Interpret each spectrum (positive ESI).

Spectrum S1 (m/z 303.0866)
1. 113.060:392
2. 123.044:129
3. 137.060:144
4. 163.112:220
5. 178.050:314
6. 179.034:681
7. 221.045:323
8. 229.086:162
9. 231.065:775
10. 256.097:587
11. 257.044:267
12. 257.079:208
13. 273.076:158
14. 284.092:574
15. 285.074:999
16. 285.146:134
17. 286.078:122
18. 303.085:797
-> Neutral losses: CH2O to 273.076, C2H6O to 257.044, C2H2O3 to 229.086. Assigned ions: 257.044 C14H9O5+, 231.065 C13H11O4+, 229.086 C14H13O3+, 221.045 C11H9O5+, 179.034 C9H7O4+, 113.060 C6H9O2+. The ion is C16H15O6+. RT 3.8 min.

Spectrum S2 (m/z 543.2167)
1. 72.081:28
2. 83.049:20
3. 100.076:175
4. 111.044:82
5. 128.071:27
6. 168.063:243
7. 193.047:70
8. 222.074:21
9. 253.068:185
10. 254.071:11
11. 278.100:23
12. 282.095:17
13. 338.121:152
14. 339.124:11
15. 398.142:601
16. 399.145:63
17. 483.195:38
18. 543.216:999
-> C22H36N2NaO12+; most likely C22H36N2O12 as [M+Na]+. No structure assigned. Another ion of the same compound would help confirm this. Confidence 0.75. RT 3.9 min.

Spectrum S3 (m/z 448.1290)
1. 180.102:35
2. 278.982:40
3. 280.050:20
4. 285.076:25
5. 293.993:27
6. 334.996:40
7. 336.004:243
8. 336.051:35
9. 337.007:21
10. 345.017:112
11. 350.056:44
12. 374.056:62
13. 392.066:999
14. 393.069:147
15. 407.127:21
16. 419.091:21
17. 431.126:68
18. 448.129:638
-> Likely metal adduct ion. Confidence 0.50. RT 4.0 min.

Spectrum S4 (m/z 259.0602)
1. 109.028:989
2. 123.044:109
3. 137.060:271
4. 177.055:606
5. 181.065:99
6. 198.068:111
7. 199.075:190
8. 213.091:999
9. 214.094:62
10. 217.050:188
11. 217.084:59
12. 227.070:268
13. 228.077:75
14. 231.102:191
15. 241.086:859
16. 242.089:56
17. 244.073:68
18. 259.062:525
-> Neutral losses: C2H2O to 217.050. Peaks explained: 217.050 C12H9O4+, 177.055 C10H9O3+, 109.028 C6H5O2+. Ion formula probably C14H11O5+. RT 4.0 min.

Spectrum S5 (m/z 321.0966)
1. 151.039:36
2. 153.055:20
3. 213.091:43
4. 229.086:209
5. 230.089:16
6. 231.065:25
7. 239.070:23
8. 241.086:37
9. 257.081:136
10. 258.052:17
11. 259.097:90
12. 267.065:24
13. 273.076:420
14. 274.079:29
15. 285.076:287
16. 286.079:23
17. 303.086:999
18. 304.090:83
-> Neutral losses: H2O to 303.086, 2 H2O to 285.076, CH2O2 + H2O to 257.081. Fragments: 303.086 C16H15O6+, 273.076 C15H13O5+. Tentatively barceloneic acid A, COc1cc(O)c(Oc2cc(C)cc(O)c2C(=O)O)c(CO)c1 or a related isomer (C16H16O7, [M+H]+). Likely class: Benzene and substituted derivatives. Confidence 0.54. RT 4.1 min.

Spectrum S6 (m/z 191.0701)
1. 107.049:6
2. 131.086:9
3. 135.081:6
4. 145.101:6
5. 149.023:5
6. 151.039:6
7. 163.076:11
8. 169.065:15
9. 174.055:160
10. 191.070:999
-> Ion formula probably C11H11O3+. A better scan would help confirm this. RT 4.1 min.

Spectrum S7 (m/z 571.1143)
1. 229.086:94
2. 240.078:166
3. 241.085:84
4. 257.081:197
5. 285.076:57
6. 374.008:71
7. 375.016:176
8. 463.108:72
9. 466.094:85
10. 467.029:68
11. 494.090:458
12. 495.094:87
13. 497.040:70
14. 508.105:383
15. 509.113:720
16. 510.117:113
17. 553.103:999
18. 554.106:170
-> Neutral losses: H2O to 553.103. Tentative formulas, best first: C33H19N2O8+ (91% of fragment height). RT 4.1 min.

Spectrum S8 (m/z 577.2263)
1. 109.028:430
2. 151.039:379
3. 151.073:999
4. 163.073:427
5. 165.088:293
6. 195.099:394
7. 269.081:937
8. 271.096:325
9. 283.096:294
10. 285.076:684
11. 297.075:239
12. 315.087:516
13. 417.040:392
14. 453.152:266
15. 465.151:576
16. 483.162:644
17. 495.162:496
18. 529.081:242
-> Low-mass fragments fit 109.028 C6H5O2+. RT 4.1 min.

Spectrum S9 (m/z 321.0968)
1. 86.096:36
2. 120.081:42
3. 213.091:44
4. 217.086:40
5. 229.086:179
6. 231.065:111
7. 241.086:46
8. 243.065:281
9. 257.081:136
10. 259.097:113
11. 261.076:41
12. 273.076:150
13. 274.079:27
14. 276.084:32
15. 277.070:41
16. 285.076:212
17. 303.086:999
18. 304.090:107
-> Neutral losses: H2O to 303.086, 2 H2O to 285.076, CH2O2 + H2O to 257.081. Fragments: 303.086 C16H15O6+, 285.076 C16H13O5+, 273.076 C15H13O5+, 257.081 C15H13O4+, 243.065 C14H11O4+, 229.086 C14H13O3+. Tentatively barceloneic acid A, COc1cc(O)c(Oc2cc(C)cc(O)c2C(=O)O)c(CO)c1 or a related isomer (C16H16O7, [M+H]+). Likely class: Benzene and substituted derivatives. Confidence 0.53. RT 4.2 min.

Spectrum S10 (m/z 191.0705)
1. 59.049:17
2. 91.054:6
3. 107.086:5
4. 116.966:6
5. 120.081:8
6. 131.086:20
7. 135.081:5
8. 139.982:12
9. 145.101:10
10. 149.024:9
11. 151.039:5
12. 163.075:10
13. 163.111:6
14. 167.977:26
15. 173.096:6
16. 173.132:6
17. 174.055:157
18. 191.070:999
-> The ion is C11H11O3+. A better scan would help confirm this. RT 4.2 min.

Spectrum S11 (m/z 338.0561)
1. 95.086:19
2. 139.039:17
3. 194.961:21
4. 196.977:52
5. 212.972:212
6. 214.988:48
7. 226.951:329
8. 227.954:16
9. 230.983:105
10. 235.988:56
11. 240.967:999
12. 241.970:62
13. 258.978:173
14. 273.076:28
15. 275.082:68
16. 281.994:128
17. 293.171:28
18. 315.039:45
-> Likely inorganic or metal-containing ion. Confidence 0.80. RT 4.3 min.

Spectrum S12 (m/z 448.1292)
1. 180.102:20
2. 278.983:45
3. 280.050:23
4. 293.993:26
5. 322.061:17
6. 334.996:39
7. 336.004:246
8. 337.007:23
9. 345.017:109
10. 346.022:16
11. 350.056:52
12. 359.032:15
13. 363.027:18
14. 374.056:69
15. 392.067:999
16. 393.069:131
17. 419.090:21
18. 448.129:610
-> Likely metal adduct ion. Confidence 0.50. RT 4.4 min.

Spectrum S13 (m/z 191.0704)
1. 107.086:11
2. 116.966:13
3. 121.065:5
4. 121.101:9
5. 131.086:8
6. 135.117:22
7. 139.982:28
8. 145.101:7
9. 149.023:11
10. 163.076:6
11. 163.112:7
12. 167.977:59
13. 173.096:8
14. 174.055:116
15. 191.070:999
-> Reads as calcium adduct ion (CaC5H15N2O3+). Confidence 0.57. RT 4.6 min.

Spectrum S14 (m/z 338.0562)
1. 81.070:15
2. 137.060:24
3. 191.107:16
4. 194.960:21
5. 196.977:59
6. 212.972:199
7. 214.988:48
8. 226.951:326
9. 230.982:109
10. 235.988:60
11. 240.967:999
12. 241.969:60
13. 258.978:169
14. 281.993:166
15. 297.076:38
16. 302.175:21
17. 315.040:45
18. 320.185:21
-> Likely inorganic or metal-containing ion. Confidence 0.80. RT 4.7 min.

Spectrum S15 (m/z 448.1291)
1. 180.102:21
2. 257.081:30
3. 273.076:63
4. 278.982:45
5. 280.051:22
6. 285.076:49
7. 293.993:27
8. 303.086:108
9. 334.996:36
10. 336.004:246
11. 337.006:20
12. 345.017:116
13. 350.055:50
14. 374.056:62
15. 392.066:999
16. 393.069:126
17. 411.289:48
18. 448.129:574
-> Likely metal adduct ion. Confidence 0.50. RT 4.7 min.

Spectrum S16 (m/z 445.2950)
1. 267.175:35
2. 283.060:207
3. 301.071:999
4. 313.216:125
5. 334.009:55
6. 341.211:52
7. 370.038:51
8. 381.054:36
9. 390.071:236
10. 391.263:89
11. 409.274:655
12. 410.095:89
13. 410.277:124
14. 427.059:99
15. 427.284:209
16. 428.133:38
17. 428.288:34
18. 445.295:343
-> Neutral losses: H2O to 427.284, 2 H2O to 409.274. Peaks explained: 427.284 C27H39O4+, 409.274 C27H37O3+, 391.263 C27H35O2+, 341.211 C22H29O3+, 313.216 C21H29O2+. Ion formula probably C27H41O5+. Some main peaks are unassigned, so the spectrum may be mixed. RT 4.7 min.

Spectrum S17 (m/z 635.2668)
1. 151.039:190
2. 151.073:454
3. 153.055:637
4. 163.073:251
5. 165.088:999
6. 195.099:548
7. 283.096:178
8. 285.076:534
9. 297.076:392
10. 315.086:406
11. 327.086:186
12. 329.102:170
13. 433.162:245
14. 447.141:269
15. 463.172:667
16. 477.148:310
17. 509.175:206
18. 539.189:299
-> Low-mass fragments fit 153.055 C8H9O3+. RT 4.8 min.

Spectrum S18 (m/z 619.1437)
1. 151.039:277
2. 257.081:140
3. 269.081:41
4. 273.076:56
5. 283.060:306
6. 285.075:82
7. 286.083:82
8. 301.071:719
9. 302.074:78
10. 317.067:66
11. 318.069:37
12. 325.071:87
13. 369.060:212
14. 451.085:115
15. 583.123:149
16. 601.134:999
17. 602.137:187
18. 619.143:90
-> Neutral losses: H2O to 601.134, 2 H2O to 583.123. Ion formula probably C32H27O13+. Another ion of the same compound would help confirm this. Confidence 0.62. RT 4.8 min.

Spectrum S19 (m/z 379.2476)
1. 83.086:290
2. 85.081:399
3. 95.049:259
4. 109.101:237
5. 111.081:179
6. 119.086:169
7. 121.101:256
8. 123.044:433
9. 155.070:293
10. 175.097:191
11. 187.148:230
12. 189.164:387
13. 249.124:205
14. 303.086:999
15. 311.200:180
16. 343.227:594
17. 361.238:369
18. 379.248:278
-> Neutral losses: H2O to 361.238, 2 H2O to 343.227. Fragments: 343.227 C22H31O3+, 123.044 C7H7O2+. Ion formula probably C22H35O5+. Confidence 0.88. RT 4.8 min.

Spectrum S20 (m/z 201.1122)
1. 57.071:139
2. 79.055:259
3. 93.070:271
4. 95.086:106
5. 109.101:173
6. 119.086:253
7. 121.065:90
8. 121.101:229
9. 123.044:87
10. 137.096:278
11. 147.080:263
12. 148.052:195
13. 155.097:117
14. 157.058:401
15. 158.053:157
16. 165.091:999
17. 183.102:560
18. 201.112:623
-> Neutral losses: H2O to 183.102, 2 H2O to 165.091, 3 H2O to 147.080, CH2O2 + H2O to 137.096. Peaks explained: 183.102 C10H15O3+, 165.091 C10H13O2+, 147.080 C10H11O+, 137.096 C9H13O+, 93.070 C7H9+, 79.055 C6H7+. C10H17O4+; most likely C10H16O4 as [M+H]+. No structure assigned. Confidence 0.89. RT 5.0 min.

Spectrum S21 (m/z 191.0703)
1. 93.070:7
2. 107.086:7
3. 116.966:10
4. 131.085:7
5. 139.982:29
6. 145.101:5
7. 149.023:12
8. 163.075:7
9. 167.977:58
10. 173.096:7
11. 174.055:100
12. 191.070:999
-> Neutral losses: C3H6 to 149.023. The ion is C11H11O3+. A better scan would help confirm this. RT 5.0 min.

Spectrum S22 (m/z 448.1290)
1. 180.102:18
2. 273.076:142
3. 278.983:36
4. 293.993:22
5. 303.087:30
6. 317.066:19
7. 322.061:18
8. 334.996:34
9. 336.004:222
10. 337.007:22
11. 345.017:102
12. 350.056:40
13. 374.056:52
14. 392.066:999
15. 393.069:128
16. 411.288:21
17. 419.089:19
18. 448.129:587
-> Likely metal adduct ion. Confidence 0.50. RT 5.1 min.

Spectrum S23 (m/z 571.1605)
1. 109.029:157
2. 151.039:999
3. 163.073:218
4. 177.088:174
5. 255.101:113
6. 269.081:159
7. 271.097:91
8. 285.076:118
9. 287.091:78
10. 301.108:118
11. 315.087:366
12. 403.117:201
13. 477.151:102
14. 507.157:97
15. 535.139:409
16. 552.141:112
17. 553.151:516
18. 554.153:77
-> Neutral losses: H2O to 553.151, 2 H2O to 535.139. Fragment formulas: 553.151 C32H25O9+, 535.139 C32H23O8+, 315.087 C17H15O6+, 151.039 C8H7O3+. Ion formula probably C32H27O10+. Confidence 0.59. RT 5.1 min.

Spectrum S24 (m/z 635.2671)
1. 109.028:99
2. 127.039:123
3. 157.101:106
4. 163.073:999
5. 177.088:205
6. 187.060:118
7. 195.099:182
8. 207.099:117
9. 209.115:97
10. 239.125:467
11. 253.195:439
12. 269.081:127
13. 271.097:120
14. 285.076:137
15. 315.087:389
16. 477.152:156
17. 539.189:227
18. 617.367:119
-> Low-mass fragments fit 157.101 C12H13+, 127.039 C6H7O3+, 109.028 C6H5O2+. Tentative formulas, best first: C30H44NaO13+ (88% of fragment height). RT 5.2 min.

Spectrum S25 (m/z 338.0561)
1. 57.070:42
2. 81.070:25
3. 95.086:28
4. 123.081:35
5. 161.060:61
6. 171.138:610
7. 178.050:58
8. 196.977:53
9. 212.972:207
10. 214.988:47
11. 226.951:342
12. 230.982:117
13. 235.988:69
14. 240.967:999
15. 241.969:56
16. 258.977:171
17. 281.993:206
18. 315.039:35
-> Likely inorganic or metal-containing ion. Confidence 0.80. RT 5.2 min.

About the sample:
Species: Alternaria
Acquired on: Q Exactive
Preparation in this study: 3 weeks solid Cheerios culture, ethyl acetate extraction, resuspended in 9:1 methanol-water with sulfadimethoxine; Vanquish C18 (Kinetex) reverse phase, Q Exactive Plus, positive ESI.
Extract: ethyl acetate
Time: 3 weeks
Method: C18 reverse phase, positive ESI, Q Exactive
Material: fungal culture extract
Study: Chemical and Genetic Fungal Diversity
Accession: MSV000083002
